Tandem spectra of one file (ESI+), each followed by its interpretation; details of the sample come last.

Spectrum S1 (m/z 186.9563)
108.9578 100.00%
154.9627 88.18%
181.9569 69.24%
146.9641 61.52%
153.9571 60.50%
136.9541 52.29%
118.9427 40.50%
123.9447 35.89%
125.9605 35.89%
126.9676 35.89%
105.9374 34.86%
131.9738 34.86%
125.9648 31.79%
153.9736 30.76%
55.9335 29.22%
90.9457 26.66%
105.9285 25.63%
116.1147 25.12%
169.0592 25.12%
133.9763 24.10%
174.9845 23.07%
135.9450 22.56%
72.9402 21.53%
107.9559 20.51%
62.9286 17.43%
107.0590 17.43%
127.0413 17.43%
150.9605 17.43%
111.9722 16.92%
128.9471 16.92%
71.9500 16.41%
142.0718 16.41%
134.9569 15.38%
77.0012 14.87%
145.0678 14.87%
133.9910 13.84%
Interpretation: Reads as inorganic or metal-containing ion. Confidence 0.65. RT 192 s.

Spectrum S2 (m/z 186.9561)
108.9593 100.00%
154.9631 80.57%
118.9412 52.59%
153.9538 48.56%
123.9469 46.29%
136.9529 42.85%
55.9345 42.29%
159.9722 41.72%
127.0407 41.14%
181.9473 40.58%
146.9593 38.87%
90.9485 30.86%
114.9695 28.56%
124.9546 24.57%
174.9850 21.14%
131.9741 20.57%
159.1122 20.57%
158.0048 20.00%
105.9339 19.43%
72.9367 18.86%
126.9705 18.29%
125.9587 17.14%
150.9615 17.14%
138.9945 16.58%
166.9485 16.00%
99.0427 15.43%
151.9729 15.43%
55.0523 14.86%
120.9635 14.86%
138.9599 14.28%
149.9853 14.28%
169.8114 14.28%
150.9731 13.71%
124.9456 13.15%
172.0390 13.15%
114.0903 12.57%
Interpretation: Reads as inorganic or metal-containing ion. Confidence 0.65. RT 193 s.

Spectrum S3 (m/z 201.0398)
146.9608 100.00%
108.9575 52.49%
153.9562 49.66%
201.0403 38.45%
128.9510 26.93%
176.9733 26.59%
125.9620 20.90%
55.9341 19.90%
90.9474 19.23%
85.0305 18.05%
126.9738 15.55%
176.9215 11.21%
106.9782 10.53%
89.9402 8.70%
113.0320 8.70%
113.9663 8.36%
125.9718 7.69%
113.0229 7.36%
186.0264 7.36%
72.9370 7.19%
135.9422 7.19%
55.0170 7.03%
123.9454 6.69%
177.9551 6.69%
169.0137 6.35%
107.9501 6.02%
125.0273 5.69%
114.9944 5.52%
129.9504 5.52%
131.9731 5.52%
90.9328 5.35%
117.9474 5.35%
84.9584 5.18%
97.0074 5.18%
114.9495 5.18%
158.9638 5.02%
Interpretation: Reads as inorganic or metal-containing ion. Confidence 0.80. RT 194 s.

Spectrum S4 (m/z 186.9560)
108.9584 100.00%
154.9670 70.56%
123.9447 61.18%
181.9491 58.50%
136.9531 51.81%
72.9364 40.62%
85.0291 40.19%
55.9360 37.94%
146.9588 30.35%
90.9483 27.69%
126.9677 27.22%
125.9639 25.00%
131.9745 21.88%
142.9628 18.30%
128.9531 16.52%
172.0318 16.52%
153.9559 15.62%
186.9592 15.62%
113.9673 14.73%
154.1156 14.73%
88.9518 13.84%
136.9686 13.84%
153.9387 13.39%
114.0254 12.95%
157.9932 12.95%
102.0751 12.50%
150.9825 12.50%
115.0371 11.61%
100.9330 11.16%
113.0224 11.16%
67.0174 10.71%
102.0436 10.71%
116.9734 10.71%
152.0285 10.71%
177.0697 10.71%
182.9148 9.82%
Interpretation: Reads as inorganic or metal-containing ion. Confidence 0.80. RT 194 s.

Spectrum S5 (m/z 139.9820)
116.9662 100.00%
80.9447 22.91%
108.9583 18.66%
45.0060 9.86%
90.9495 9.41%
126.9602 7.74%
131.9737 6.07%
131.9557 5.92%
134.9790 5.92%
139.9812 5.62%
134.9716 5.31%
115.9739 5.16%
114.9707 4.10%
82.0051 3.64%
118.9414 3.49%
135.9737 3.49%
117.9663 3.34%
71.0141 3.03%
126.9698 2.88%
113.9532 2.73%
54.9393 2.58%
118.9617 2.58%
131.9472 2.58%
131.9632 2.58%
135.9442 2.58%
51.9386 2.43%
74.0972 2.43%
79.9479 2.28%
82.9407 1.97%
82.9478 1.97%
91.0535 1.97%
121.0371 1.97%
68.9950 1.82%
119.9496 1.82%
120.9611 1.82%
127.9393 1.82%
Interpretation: Reads as inorganic or metal-containing ion. Confidence 0.65. RT 195 s.

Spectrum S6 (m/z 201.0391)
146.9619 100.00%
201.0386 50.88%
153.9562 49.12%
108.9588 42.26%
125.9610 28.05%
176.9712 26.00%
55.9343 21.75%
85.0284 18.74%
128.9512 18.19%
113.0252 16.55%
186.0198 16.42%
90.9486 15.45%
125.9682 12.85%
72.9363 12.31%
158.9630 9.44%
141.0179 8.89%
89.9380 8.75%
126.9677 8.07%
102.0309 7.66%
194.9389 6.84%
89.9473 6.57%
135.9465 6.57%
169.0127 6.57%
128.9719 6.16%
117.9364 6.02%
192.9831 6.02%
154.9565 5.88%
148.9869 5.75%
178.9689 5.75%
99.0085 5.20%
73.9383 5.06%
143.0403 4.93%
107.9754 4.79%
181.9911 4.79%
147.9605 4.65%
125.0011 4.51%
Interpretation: Reads as inorganic or metal-containing ion. Confidence 0.80. RT 195 s.

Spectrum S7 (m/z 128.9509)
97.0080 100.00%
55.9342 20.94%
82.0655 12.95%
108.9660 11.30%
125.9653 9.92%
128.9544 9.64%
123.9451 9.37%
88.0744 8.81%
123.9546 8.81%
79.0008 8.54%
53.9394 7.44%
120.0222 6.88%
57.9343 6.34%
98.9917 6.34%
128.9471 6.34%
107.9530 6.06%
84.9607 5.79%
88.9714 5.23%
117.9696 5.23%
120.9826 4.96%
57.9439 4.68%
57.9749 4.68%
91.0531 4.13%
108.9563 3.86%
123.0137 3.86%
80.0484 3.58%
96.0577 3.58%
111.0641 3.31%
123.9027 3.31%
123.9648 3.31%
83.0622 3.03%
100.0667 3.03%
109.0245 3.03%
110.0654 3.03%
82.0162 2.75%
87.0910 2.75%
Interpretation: Tentative composition C2H3Cl2O2+. A better scan would help confirm this. Much of the strong signal is not assigned to this ion. RT 195 s.

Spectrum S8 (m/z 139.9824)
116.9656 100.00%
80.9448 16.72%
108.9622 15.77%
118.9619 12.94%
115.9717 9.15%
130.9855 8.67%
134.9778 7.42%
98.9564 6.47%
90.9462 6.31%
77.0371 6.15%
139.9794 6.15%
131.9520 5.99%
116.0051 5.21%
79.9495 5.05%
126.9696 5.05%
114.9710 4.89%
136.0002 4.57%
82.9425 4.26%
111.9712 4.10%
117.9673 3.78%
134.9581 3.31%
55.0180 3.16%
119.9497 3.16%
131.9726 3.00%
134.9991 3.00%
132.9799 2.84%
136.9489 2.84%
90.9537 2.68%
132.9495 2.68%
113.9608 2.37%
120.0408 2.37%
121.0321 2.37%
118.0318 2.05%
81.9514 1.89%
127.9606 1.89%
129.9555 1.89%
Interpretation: Reads as inorganic or metal-containing ion. Confidence 0.80. RT 196 s.

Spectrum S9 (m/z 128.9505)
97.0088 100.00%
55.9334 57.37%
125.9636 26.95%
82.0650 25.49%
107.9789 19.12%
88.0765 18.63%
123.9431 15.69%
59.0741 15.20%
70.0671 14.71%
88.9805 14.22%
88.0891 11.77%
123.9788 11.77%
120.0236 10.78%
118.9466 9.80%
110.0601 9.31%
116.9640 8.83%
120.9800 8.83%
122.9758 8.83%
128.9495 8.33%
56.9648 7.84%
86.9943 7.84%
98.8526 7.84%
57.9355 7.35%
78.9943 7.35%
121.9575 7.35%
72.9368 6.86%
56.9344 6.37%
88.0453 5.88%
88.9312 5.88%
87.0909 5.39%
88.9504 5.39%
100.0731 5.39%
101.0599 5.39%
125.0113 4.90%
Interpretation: Tentative composition C2H3Cl2O2+. A better scan would help confirm this. Much of the strong signal is not assigned to this ion. RT 197 s.

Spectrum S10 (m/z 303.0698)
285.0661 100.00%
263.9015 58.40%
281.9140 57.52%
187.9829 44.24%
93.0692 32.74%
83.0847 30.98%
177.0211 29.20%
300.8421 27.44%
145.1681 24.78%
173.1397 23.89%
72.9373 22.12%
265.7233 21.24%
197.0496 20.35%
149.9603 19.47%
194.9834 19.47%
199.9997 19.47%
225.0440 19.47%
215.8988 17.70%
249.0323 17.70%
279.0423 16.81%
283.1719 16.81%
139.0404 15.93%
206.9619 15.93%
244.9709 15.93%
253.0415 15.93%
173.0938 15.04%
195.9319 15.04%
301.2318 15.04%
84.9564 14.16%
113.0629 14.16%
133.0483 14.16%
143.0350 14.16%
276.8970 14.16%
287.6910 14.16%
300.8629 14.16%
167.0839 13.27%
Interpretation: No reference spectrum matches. Formula: undetermined. Fragments with one fitting formula: 93.0692 C7H9+, 83.0847 C6H11+. RT 197 s.

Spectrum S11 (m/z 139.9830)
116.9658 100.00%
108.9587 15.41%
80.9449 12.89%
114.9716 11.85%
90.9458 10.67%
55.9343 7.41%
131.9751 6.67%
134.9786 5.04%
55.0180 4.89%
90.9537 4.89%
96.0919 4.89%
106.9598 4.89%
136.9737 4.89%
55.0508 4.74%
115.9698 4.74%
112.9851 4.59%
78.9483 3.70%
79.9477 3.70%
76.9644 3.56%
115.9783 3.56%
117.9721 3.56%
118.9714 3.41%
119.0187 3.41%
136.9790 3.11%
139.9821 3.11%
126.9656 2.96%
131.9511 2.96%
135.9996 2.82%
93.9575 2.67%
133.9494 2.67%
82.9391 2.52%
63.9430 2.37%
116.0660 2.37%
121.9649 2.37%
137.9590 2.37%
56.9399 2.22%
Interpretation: Reads as inorganic or metal-containing ion. Confidence 0.80. RT 198 s.

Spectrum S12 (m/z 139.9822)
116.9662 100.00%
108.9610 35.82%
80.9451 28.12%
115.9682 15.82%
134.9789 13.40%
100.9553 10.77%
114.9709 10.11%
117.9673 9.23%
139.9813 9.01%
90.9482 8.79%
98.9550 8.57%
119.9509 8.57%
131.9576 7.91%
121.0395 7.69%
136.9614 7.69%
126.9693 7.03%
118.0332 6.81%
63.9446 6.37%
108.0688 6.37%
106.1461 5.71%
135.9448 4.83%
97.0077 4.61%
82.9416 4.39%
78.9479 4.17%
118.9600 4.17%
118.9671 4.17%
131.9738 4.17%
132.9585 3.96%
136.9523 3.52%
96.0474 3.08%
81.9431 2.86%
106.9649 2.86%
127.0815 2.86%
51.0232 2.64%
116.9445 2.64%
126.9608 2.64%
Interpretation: Reads as inorganic or metal-containing ion. Confidence 0.65. RT 199 s.

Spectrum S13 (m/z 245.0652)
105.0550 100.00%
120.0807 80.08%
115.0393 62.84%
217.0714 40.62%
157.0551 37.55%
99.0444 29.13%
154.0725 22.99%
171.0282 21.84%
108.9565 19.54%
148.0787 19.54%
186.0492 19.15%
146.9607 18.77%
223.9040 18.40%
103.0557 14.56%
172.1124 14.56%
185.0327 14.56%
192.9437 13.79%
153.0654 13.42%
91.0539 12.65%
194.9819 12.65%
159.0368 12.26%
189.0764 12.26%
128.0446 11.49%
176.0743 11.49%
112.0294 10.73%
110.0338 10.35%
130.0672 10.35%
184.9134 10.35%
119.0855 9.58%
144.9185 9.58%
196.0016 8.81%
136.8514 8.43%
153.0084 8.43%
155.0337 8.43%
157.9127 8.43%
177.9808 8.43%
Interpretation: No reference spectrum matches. Formula: undetermined. Mass differences fit CO to 217.0714. Fragments with one fitting formula: 115.0393 C5H7O3+, 110.0338 C4H4N3O+, 105.0550 C4H9O3+, 99.0444 C5H7O2+. RT 201 s.

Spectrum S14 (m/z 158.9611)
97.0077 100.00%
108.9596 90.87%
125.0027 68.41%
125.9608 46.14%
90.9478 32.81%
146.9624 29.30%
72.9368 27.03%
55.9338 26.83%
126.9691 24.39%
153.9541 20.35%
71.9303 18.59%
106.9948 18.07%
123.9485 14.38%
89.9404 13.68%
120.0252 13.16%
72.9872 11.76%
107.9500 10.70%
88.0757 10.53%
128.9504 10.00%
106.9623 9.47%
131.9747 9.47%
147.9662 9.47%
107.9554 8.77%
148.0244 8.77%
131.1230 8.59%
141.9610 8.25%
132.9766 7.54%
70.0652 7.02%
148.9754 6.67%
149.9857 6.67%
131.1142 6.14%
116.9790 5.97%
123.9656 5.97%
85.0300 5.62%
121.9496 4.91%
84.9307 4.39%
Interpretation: Reads as inorganic or metal-containing ion. Confidence 0.80. RT 202 s.

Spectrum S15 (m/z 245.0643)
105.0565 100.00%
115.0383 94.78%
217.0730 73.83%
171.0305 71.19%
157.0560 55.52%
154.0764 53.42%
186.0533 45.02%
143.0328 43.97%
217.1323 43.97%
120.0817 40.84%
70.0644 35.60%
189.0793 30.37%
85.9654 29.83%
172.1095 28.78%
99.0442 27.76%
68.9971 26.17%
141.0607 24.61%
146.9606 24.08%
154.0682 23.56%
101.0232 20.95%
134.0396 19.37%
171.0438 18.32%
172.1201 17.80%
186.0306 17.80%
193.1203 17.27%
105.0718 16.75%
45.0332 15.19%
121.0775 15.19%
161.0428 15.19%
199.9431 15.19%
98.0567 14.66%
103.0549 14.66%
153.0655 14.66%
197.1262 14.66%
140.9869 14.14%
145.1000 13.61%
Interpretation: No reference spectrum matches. Formula: undetermined. Fragments with one fitting formula: 115.0383 C5H7O3+, 103.0549 C8H7+, 101.0232 C4H5O3+, 99.0442 C5H7O2+, 70.0644 C4H8N+, 45.0332 C2H5O+. Commonly read as 70.0644 (proline immonium), though other structures fit. RT 203 s.

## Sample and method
Organism or sample type: Dictyotales
Acquired on: UHPLC-ESI-MS qTof
Study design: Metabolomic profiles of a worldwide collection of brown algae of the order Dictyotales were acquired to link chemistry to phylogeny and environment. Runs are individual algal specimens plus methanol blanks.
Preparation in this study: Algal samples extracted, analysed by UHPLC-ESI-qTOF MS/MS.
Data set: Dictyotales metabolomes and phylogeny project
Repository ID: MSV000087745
